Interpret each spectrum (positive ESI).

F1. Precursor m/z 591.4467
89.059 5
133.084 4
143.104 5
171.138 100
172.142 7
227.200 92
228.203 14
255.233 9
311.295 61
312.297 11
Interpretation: Likely CCCCCCCCCCCC(=O)OCCOCCOCCOCCOCCOCCOC(=O)CCCCCCC or a close isomer (C32H62O9, [M+H]+). Observed at 7.3 min.
Chance of each structure for C32H62O9 [M+H]+: 71% CCCCCCCCCCCC(=O)OCCOCCOCCOCCOCCOCCOC(=O)CCCCCCC | 3% CCCCCCCCCCCC(=O)OCCOCCOCCOCCOCCOCCOC(=O)C(CC)CCCC | 26% none of these
Fragment ions: 311.295: C20H39O2+ | 227.200: C14H27O2+ | 171.138: C10H19O2+

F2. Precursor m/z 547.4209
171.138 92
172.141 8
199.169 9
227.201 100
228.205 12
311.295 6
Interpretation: [M+H]+ of C30H58O8; a weak lead is CCCCCCCCCCCC(=O)OCCOCCOCCOCCOCCOC(=O)CCCCCCC or something close to it. Observed at 7.4 min.
Chance of each structure for C30H58O8 [M+H]+: 70% CCCCCCCCCCCC(=O)OCCOCCOCCOCCOCCOC(=O)CCCCCCC | 8% CCCCCCCCCCCC(=O)OCCOCCOCCOCCOCCOC(=O)C(CC)CCCC | 22% none of these
Fragment ions: 311.295: C20H39O2+ | 227.201: C14H27O2+ | 199.169: C12H23O2+ | 171.138: C10H19O2+

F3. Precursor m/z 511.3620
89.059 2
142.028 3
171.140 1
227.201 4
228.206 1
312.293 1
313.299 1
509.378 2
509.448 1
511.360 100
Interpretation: Best ion formula, uncertain: C29H51O7+. This scan alone may not settle the call. Observed at 7.7 min.

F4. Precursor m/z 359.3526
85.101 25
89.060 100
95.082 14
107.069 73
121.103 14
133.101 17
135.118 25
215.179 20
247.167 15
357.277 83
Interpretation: Best ion formula, uncertain: C22H47O3+. This scan alone may not settle the call. Observed at 7.8 min.

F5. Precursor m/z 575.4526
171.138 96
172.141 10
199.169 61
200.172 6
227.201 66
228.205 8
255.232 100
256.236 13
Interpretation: Best ion formula, uncertain: C32H63O8+. Observed at 7.9 min.
Chance of each structure for C32H62O8 [M+H]+: 16% CCCCCCCCCCCCCC(=O)OCCOCCOCCOCCOCCOC(=O)CCCCCCC (in silico) | 84% none of these
Fragment ions: 255.232: C16H31O2+ | 227.201: C14H27O2+ | 199.169: C12H23O2+ | 171.138: C10H19O2+

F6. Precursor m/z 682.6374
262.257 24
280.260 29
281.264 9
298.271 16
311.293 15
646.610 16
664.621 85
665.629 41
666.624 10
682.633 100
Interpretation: Best ion formula, uncertain: C42H84NO5+. Class: Sphingolipids. Observed at 9.4 min.
Fragment ions: 682.633: C42H84NO5+ precursor | 664.621: C42H82NO4+ (H2O lost) | 646.610: C42H80NO3+ (2 H2O lost) | 311.293: C20H39O2+

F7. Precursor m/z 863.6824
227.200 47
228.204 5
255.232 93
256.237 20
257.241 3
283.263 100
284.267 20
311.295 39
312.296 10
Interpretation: Best ion formula, uncertain: C48H95O12+. This ion alone may not settle the call. Observed at 9.4 min.
Fragment ions: 311.295: C20H39O2+ | 283.263: C18H35O2+ | 255.232: C16H31O2+ | 227.200: C14H27O2+

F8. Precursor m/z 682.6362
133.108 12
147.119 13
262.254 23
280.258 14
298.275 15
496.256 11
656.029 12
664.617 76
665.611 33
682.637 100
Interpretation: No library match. No confident formula. Observed at 9.5 min.

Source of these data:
Species: Homo sapiens
Instrument: maXis
Preparation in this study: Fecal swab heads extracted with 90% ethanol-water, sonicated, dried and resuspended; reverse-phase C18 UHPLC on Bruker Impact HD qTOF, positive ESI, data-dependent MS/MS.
Run details: material: feces (swab extract); extract: 90% ethanol-water
Study: AMG Veg 500 09222016
